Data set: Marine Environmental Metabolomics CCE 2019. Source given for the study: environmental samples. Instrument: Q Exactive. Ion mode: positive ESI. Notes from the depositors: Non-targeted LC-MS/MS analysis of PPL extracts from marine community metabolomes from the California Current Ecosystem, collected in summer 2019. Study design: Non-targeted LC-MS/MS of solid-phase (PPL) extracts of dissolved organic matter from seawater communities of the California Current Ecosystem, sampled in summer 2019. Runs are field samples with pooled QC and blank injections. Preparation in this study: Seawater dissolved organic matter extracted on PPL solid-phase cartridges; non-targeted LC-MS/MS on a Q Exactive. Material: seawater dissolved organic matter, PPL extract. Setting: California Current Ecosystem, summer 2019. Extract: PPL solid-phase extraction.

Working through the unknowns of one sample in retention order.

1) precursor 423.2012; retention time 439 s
# intense, >33%
100.076, 197.096 [C14H13O+], 239.107, 257.118 [C16H17O3+], 271.133 [C17H19O3+], 285.112, 285.149 [C18H21O3+], 299.128, 327.160 [C20H23O4+ (C2H8O4 lost)], 345.132
Assignment: Ion formula C22H31O8+; adduct and structure open. (p = 0.96)

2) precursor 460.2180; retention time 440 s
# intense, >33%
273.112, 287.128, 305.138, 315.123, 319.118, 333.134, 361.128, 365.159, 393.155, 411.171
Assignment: Likely formula C21H30O10 ([M+NH4]+, ion C21H34NO10+).

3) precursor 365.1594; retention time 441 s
# intense, >33%
199.112 [C14H15O+], 227.107 [C15H15O2+], 241.122 [C16H17O2+], 245.117, 259.132, 273.113 [C16H17O4+ (C3H8O3 lost)], 287.129 [C17H19O4+ (C2H6O3 lost)], 333.134 [C18H21O6+ (CH4O lost)], 347.186, 365.159 [precursor]
Assignment: Likely formula C19H24O7 ([M+H]+, ion C19H25O7+). (p = 0.88)

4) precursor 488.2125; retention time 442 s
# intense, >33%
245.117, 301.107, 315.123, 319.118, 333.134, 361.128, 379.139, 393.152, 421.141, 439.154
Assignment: Likely formula C22H30O11 ([M+NH4]+, ion C22H34NO11+).

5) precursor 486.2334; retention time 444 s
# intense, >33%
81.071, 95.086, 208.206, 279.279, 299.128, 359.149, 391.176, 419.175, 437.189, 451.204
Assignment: Ion formula C23H36NO10+; adduct and structure open.

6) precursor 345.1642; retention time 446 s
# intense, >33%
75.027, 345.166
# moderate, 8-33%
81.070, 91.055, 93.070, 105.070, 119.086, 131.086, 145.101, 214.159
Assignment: Fragments with one fitting formula: 145.101 C11H13+, 131.086 C10H11+, 119.086 C9H11+, 105.070 C8H9+, 93.070 C7H9+, 91.055 C7H7+, 81.070 C6H9+. No formula scored well. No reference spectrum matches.

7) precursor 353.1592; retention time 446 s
# intense, >33%
145.101 [C11H13+], 173.096 [C12H13O+], 191.107 [C12H15O2+], 205.122 [C13H17O2+], 215.107 [C14H15O2+], 219.102 [C13H15O3+], 233.117 [C14H17O3+], 243.101, 261.112 [C15H17O4+ (C3H8O3 lost)], 275.128 [C16H19O4+ (C2H6O3 lost)]
Assignment: Likely formula C18H24O7 ([M+H]+, ion C18H25O7+). (p = 0.89)

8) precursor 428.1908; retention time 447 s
# intense, >33%
301.107 [C17H17O5+], 315.159 [C19H23O4+], 319.118 [C17H19O6+], 333.133, 333.170 [C19H25O5+ (CH5NO4 lost)], 351.144 [C18H23O7+ (C2H7NO2 lost)], 361.165, 379.138, 379.177, 393.191
Assignment: Likely formula C20H26O9 ([M+NH4]+, ion C20H30NO9+). (p = 0.98)

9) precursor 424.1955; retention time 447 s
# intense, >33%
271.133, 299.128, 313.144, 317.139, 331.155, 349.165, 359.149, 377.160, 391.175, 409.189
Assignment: Likely metal adduct ion. (p = 0.71)

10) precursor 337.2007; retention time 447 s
# intense, >33%
97.029 [C5H5O2+], 151.075 [C9H11O2+], 235.133 [C14H19O3+], 337.201 [precursor]
# moderate, 8-33%
175.112 [C12H15O+], 189.127 [C13H17O+], 207.138 [C13H19O2+], 217.122 [C14H17O2+], 305.175 [C18H25O4+ (CH4O lost)]
# faint, <8%
161.096 [C11H13O+]
Assignment: Likely formula C19H28O5 ([M+H]+, ion C19H29O5+). (p = 0.83)

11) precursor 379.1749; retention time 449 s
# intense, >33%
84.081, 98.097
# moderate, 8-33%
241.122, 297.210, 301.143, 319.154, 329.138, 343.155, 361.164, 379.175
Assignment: Losses from the precursor: 2 H2O to 343.155, C2H4O2 to 319.154. Fragments with one fitting formula: 98.097 C6H12N+, 84.081 C5H10N+. Often a marker: 84.081 (lysine or pipecolate immonium); isomers are possible. No formula scored well. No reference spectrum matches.

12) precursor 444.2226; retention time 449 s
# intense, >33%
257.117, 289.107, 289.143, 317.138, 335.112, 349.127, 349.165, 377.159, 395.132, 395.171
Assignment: Likely formula C21H30O9 ([M+NH4]+, ion C21H34NO9+).

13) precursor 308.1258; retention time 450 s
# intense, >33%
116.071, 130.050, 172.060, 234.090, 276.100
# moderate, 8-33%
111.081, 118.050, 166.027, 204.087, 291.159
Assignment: Losses from the precursor: CH4O to 276.100. Fragments with one fitting formula: 130.050 C5H8NO3+, 118.050 C4H8NO3+, 116.071 C5H10NO2+, 111.081 C7H11O+. Tentative formulas, best first: C12H23NO6P+ (score 0.09, explains 80%). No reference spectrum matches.

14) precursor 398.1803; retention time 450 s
# intense, >33%
243.102, 289.107 [C16H17O5+], 303.123 [C17H19O5+ (C2H9NO3 lost)], 303.159 [C18H23O4+ (CH5NO4 lost)], 321.133 [C17H21O6+ (C2H7NO2 lost)], 331.155, 349.128, 349.166, 363.181, 381.154
Assignment: Likely formula C19H24O8 ([M+NH4]+, ion C19H28NO8+). (p = 0.98)

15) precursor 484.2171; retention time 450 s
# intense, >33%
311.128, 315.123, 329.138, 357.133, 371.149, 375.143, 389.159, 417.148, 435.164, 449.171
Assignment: Ion formula C23H34NO10+; adduct and structure open.

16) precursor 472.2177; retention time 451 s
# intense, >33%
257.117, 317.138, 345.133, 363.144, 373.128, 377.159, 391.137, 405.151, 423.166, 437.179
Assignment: Likely formula C22H30O10 ([M+NH4]+, ion C22H34NO10+).

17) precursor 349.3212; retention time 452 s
# intense, >33%
84.081 [C5H10N+], 349.321 [precursor]
# moderate, 8-33%
81.070 [C6H9+], 95.086 [C7H11+], 98.097 [C6H12N+], 137.132 [C10H17+], 195.186 [C12H23N2+], 252.232 [C16H30NO+ (C6H11N lost)]
# faint, <8%
86.097 [C5H12N+], 193.170 [C12H21N2+]
Assignment: Ion formula probably C22H41N2O+. This spectrum alone may not be enough to confirm it. (p = 0.54)

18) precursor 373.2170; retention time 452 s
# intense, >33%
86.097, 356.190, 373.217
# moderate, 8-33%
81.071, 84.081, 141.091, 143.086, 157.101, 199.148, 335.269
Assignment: Fragments with one fitting formula: 157.101 C12H13+, 143.086 C11H11+, 141.091 C8H13O2+, 86.097 C5H12N+, 84.081 C5H10N+, 81.071 C6H9+. Often a marker: 86.097 (leucine or isoleucine immonium), 84.081 (lysine or pipecolate immonium); isomers are possible. No formula scored well. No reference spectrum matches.

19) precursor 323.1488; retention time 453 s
# intense, >33%
109.065 [C7H9O+], 127.075 [C7H11O2+], 203.107 [C13H15O2+], 217.122 [C14H17O2+], 231.102 [C14H15O3+ (C3H8O3 lost)], 245.117 [C15H17O3+ (C2H6O3 lost)], 263.127, 265.143, 291.123 [C16H19O5+ (CH4O lost)], 323.149 [precursor]
Assignment: Likely formula C17H22O6 ([M+H]+, ion C17H23O6+). (p = 0.84)

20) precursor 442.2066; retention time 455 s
# intense, >33%
287.128, 301.144 [C18H21O4+], 315.123 [C18H19O5+], 333.134 [C18H21O6+], 347.149 [C19H23O6+ (C2H9NO3 lost)], 365.160 [C19H25O7+ (C2H7NO2 lost)], 375.144 [C20H23O7+ (CH9NO2 lost)], 393.153, 407.166, 425.180
Assignment: Likely formula C21H28O9 ([M+NH4]+, ion C21H32NO9+). (p = 0.99)

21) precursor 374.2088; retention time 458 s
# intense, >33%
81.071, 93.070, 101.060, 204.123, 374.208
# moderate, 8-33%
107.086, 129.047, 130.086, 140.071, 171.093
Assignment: Fragments with one fitting formula: 130.086 C6H12NO2+, 107.086 C8H11+, 101.060 C5H9O2+, 93.070 C7H9+, 81.071 C6H9+. Tentative formulas, best first: C18H33NO5P+ (score 0.11, explains 82%). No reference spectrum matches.

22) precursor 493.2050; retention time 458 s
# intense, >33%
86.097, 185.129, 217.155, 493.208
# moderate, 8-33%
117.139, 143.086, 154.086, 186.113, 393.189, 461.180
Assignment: Losses from the precursor: CH4O to 461.180. Fragments with one fitting formula: 154.086 C8H12NO2+, 143.086 C11H11+, 117.139 C6H17N2+, 86.097 C5H12N+. Often a marker: 86.097 (leucine or isoleucine immonium); isomers are possible. No formula scored well. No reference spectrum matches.

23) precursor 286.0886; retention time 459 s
# intense, >33%
194.050, 250.112 [C11H16N5S+ (HCl lost)]
# moderate, 8-33%
182.050 [C6H8N5S+]
# faint, <8%
81.071, 231.070, 248.097, 286.090 [precursor]
Assignment: Likely formula C11H16ClN5S ([M+H]+, ion C11H17ClN5S+). (p = 0.74)

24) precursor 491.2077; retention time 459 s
# intense, >33%
86.097 [C5H12N+], 185.129 [C9H17N2O2+], 217.155 [C10H21N2O3+], 491.207 [precursor]
# moderate, 8-33%
117.139 [C6H17N2+], 143.086 [C11H11+], 154.086 [C8H12NO2+], 165.046 [C10H10Cl+], 391.191 [C19H33Cl2N2O2+], 459.181
Assignment: Ion formula probably C23H37Cl2N2O5+. (p = 0.75)

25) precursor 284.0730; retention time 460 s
# intense, >33%
182.050 [C6H8N5S+], 203.028 [C7H10ClN3S+•], 248.097 [C11H14N5S+ (HCl lost)], 284.073 [precursor]
# moderate, 8-33%
137.060, 175.033 [C9H7N2S+], 178.095, 194.050 [C7H8N5S+ (C4H7Cl lost)], 231.070, 235.055
Assignment: Likely formula C11H14ClN5S ([M+H]+, ion C11H15ClN5S+). (p = 0.76)

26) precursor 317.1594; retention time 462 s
# intense, >33%
141.055 [C7H9O3+], 159.065 [C7H11O4+], 187.060 [C8H11O5+], 243.122 [C12H19O5+ (C3H6O2 lost)]
# moderate, 8-33%
97.065 [C6H9O+], 99.045 [C5H7O2+], 197.117 [C11H17O3+], 239.126, 257.137, 285.132
Assignment: Likely formula C15H24O7 ([M+H]+, ion C15H25O7+). (p = 0.90)

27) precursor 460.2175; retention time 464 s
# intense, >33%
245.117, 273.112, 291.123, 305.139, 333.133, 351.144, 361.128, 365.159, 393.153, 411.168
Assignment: Likely formula C21H30O10 ([M+NH4]+, ion C21H34NO10+).

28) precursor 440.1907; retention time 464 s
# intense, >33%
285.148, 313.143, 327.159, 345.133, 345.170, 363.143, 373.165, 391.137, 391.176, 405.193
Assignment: Likely formula C21H26O9 ([M+NH4]+, ion C21H30NO9+).

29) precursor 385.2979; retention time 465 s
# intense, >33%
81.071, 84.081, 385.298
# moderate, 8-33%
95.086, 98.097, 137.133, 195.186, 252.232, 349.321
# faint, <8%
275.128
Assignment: Losses from the precursor: HCl to 349.321. Fragments with one fitting formula: 137.133 C10H17+, 98.097 C6H12N+, 95.086 C7H11+, 84.081 C5H10N+, 81.071 C6H9+. Often a marker: 84.081 (lysine or pipecolate immonium); isomers are possible. No formula scored well. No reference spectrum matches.

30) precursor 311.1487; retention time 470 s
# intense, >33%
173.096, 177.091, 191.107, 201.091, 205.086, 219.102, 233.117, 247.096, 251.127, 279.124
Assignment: Losses from the precursor: CH4O to 279.124. No formula scored well. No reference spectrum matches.

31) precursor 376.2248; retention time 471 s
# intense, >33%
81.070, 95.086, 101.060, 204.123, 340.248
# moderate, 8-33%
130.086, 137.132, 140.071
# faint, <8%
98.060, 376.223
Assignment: Losses from the precursor: HCl to 340.248. Fragments with one fitting formula: 137.132 C10H17+, 130.086 C6H12NO2+, 101.060 C5H9O2+, 98.060 C5H8NO+, 95.086 C7H11+, 81.070 C6H9+. No formula scored well. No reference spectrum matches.

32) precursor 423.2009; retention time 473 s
# intense, >33%
229.122 [C15H17O2+], 257.116, 267.138, 271.133 [C17H19O3+], 285.112, 285.149 [C18H21O3+], 313.144 [C19H21O4+], 327.159 [C20H23O4+ (C2H8O4 lost)], 345.170 [C20H25O5+ (C2H6O3 lost)], 373.165 [C21H25O6+ (CH6O2 lost)]
Assignment: Likely formula C22H30O8 ([M+H]+, ion C22H31O8+). (p = 0.89)

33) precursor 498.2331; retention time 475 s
# intense, >33%
311.128, 325.143, 339.123, 343.154, 371.149 [C21H23O6+], 389.161 [C21H25O7+], 403.175 [C22H27O7+ (C2H9NO3 lost)], 431.168, 449.183 [C23H29O9+ (CH7NO lost)], 463.194
Assignment: Ion formula probably C24H36NO10+. (p = 0.89)

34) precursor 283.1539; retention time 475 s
# intense, >33%
107.086 [C8H11+], 125.096 [C8H13O+], 181.122 [C11H17O2+], 223.133 [C13H19O3+ (C2H4O2 lost)]
# moderate, 8-33%
83.086 [C6H11+], 85.029 [C4H5O2+], 141.055 [C7H9O3+], 145.101 [C11H13+], 149.060 [C9H9O2+], 205.122 [C13H17O2+ (C2H6O3 lost)]
Assignment: Likely formula C15H22O5 ([M+H]+, ion C15H23O5+). (p = 0.89)
